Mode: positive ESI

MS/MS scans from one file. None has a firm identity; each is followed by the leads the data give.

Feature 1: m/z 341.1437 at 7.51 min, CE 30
70.066:115[C4H8N+] 84.081:26[C5H10N+] 98.060:8 110.071:7 123.053:11 126.055:8 129.102:22[C6H13N2O+] 130.086:8 142.047:18[C4H9NNaO3+ (loss of C8H13N3O3)] 147.113:16[C6H15N2O2+ (loss of C6H7N2NaO4)] 151.048:24[C5H8N2NaO2+ (loss of C7H14N2O4)] 152.032:19[C5H7NNaO3+ (loss of C7H15N3O3)] 169.058:51[C5H10N2NaO3+ (loss of C7H12N2O3)] 179.043:190[C6H8N2NaO3+ (loss of C6H14N2O3)] 180.027:9 194.090:16[C7H13N3NaO2+ (loss of C5H9NO4)] 195.076:9 205.058:30[C8H10N2NaO3+ (loss of C4H12N2O3)] 206.042:12 222.085:208[C8H13N3NaO3+ (loss of C4H9NO3)] 223.069:10 226.155:11 240.095:307[C8H15N3NaO4+ (loss of C4H7NO2)] 244.165:61[C11H22N3O3+ (loss of CNNaO3)] 279.143:35[C11H20N4NaO3+ (loss of CH2O3)] 297.117:7 323.132:18[C12H20N4NaO5+ (loss of H2O)] 341.143:999[C12H22N4NaO6+ (precursor)]
-> Tentatively Ala-Gln-Thr, CC(N)C(=O)NC(CCC(N)=O)C(=O)NC(C(=O)O)C(C)O or a related isomer (C12H22N4O6, [M+Na]+).
Candidates for C12H22N4O6 [M+Na]+, with the chance of each: Ala-Gln-Thr, CC(N)C(=O)NC(CCC(N)=O)C(=O)NC(C(=O)O)C(C)O, p=26%; none of these, p=74%

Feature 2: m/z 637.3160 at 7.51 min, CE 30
70.066:18 84.045:19 89.071:302[C3H9N2O+] 120.066:21 130.050:14 147.076:14 155.082:22 166.050:81[C8H8NO3+] 172.108:34 183.076:231[C8H11N2O3+] 200.103:699[C8H14N3O3+] 212.103:17 213.087:74[C9H13N2O4+] 230.113:57[C9H16N3O4+] 231.097:33 248.124:18 267.097:11 284.124:95[C12H18N3O5+] 285.108:14 301.150:357 302.134:39 319.161:999[C12H23N4O6+] 637.323:23[C24H45N8O12+ (precursor)]
-> Best ion formula, uncertain: C24H45N8O12+. This ion alone may not settle the call.

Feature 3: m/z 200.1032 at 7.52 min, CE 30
70.066:19 82.066:18 84.045:258[C4H6NO+ (loss of C4H8N2O2)] 84.081:13 89.071:999[C3H9N2O+ (loss of C5H5NO2)] 94.066:22 101.071:48[C4H9N2O+ (loss of C4H5NO2)] 110.060:65[C6H8NO+ (loss of C2H6N2O2)] 112.039:10 120.044:32 127.087:19 129.066:14 138.055:144[C7H8NO2+ (loss of CH6N2O)] 155.081:60[C7H11N2O2+ (loss of CH3NO)] 166.050:545 183.076:155[C8H11N2O3+ (loss of NH3)] 200.103:24[C8H14N3O3+ (precursor)]
-> Likely Alanyl-l-glutamine, CC(N)C(=O)NC(CCC(N)=O)C(=O)O or a close isomer (C8H15N3O4, [M+H-H2O]+). Class: Carboxylic acids and derivatives.
Candidates for C8H15N3O4 [M+H-H2O]+, with the chance of each: Alanyl-l-glutamine, CC(N)C(=O)NC(CCC(N)=O)C(=O)O, p=87%; none of these, p=13%

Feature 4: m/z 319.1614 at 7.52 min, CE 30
83.061:35 84.045:175[C4H6NO+] 89.071:999[C3H9N2O+] 101.071:49[C4H9N2O+] 110.060:27 120.066:99[C4H10NO3+ (loss of C8H13N3O3)] 129.066:19 130.050:62[C5H8NO3+ (loss of C7H15N3O3)] 138.055:60[C7H8NO2+ (loss of C5H15N3O4)] 147.076:22 155.082:53[C7H11N2O2+ (loss of C5H12N2O4)] 166.050:316[C8H8NO3+ (loss of C4H15N3O3)] 172.108:60[C7H14N3O2+ (loss of C5H9NO4)] 183.076:479[C8H11N2O3+ (loss of C4H12N2O3)] 200.103:880[C8H14N3O3+ (loss of C4H9NO3)] 209.201:22 212.103:59[C9H14N3O3+ (loss of C3H9NO3)] 213.087:200[C9H13N2O4+ (loss of C3H10N2O2)] 230.113:123[C9H16N3O4+ (loss of C3H7NO2)] 231.097:62[C9H15N2O5+ (loss of C3H8N2O)] 248.123:25 267.097:22 283.140:21 284.124:158[C12H18N3O5+ (loss of H2O + NH3)] 285.107:22 301.150:276[C12H21N4O5+ (loss of H2O)] 302.135:46[C12H20N3O6+ (loss of NH3)] 319.162:78[C12H23N4O6+ (precursor)]
-> Tentatively Ala-Gln-Thr, CC(N)C(=O)NC(CCC(N)=O)C(=O)NC(C(=O)O)C(C)O or a related isomer (C12H22N4O6, [M+H]+). Class: Polypeptides.
Candidates for C12H22N4O6 [M+H]+, with the chance of each: Ala-Gln-Thr, CC(N)C(=O)NC(CCC(N)=O)C(=O)NC(C(=O)O)C(C)O, p=22%; none of these, p=78%

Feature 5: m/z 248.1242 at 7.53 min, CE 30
56.050:105[C3H6N+ (loss of C6H12N2O5)] 57.034:11 58.066:14 74.061:915[C3H8NO+ (loss of C6H10N2O4)] 83.061:34 84.045:351[C4H6NO+ (loss of C5H12N2O4)] 101.071:98[C4H9N2O+ (loss of C5H9NO4)] 102.055:19 119.082:183[C4H11N2O2+ (loss of C5H7NO3)] 120.066:61[C4H10NO3+ (loss of C5H8N2O2)] 129.066:26 130.050:758[C5H8NO3+ (loss of C4H10N2O2)] 140.071:25 147.076:999[C5H11N2O3+ (loss of C4H7NO2)] 168.066:17 169.061:13 170.045:396[C7H8NO4+ (loss of C2H10N2O)] 185.092:24 187.071:27 195.076:39 203.102:27 212.103:22 213.087:120[C9H13N2O4+ (loss of H2O + NH3)] 230.113:197[C9H16N3O4+ (loss of H2O)] 231.097:213[C9H15N2O5+ (loss of NH3)] 248.124:416[C9H18N3O5+ (precursor)]
-> Tentatively H-thr-gln-oh, CC(O)C(N)C(=O)NC(CCC(N)=O)C(=O)O or a related isomer (C9H17N3O5, [M+H]+). Class: Carboxylic acids and derivatives.
Candidates for C9H17N3O5 [M+H]+, with the chance of each: H-thr-gln-oh, CC(O)C(N)C(=O)NC(CCC(N)=O)C(=O)O, p=57%; none of these, p=43%

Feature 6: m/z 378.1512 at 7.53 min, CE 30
56.050:64[C3H6N+] 58.066:24 70.066:32 74.061:316[C3H8NO+] 84.045:297[C4H6NO+] 101.071:138[C4H9N2O+] 102.055:185[C4H8NO2+] 112.076:22 130.050:121[C5H8NO3+] 140.071:358[C7H10NO2+] 141.066:34 148.060:208[C5H10NO4+] 158.081:60[C7H12NO3+] 159.076:56[C6H11N2O3+] 167.082:33 168.066:206[C8H10NO3+] 170.045:37 185.092:140[C8H13N2O3+ (loss of C6H11NO6)] 187.071:22 203.103:758[C8H15N2O4+ (loss of C6H9NO5)] 213.087:47[C9H13N2O4+ (loss of C5H11NO5)] 231.097:999[C9H15N2O5+ (loss of C5H9NO4)] 241.082:86[C10H13N2O5+ (loss of C4H11NO4)] 259.092:157[C10H15N2O6+ (loss of C4H9NO3)] 277.103:35 299.087:31 360.139:54[C14H22N3O8+ (loss of H2O)] 378.151:266[C14H24N3O9+ (precursor)]
-> Tentatively Thr-Glu-Glu, CC(O)C(N)C(=O)NC(CCC(=O)O)C(=O)NC(CCC(=O)O)C(=O)O or a related isomer (C14H23N3O9, [M+H]+).
Candidates for C14H23N3O9 [M+H]+, with the chance of each: Thr-Glu-Glu, CC(O)C(N)C(=O)NC(CCC(=O)O)C(=O)NC(CCC(=O)O)C(=O)O, p=35%; none of these, p=65%

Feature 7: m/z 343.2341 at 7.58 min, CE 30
70.066:394[C4H8N+] 72.081:86[C4H10N+] 84.081:303[C5H10N+] 86.097:27 101.108:31 116.071:147[C5H10NO2+] 129.102:999[C6H13N2O+] 130.086:70[C6H12NO2+] 147.113:128[C6H15N2O2+ (loss of C10H16N2O2)] 169.133:174[C9H17N2O+ (loss of C7H14N2O3)] 183.149:80[C10H19N2O+ (loss of C6H12N2O3)] 197.128:59[C10H17N2O2+ (loss of C6H14N2O2)] 200.176:11 210.160:34 211.144:19 215.139:75[C10H19N2O3+ (loss of C6H12N2O)] 228.170:259[C11H22N3O2+ (loss of C5H9NO2)] 244.129:16 246.181:40 343.234:687[C16H31N4O4+ (precursor)]
-> Tentatively Lys-Val-Pro, CC(C)C(NC(=O)C(N)CCCCN)C(=O)N1CCCC1C(=O)O or a related isomer (C16H30N4O4, [M+H]+). Class: Carboxylic acids and derivatives.
Candidates for C16H30N4O4 [M+H]+, with the chance of each: Lys-Val-Pro, CC(C)C(NC(=O)C(N)CCCCN)C(=O)N1CCCC1C(=O)O, p=68%; none of these, p=32%

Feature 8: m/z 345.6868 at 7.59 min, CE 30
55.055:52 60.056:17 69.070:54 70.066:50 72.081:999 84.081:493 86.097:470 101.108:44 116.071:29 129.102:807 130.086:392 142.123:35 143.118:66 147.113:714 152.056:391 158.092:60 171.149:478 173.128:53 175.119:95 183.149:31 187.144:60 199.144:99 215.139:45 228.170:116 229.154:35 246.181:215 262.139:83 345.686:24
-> Small ions: 143.118 C7H15N2O+, 130.086 C6H12NO2+, 129.102 C6H13N2O+, 86.097 C5H12N+, 84.081 C5H10N+, 72.081 C4H10N+. No confident formula. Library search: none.
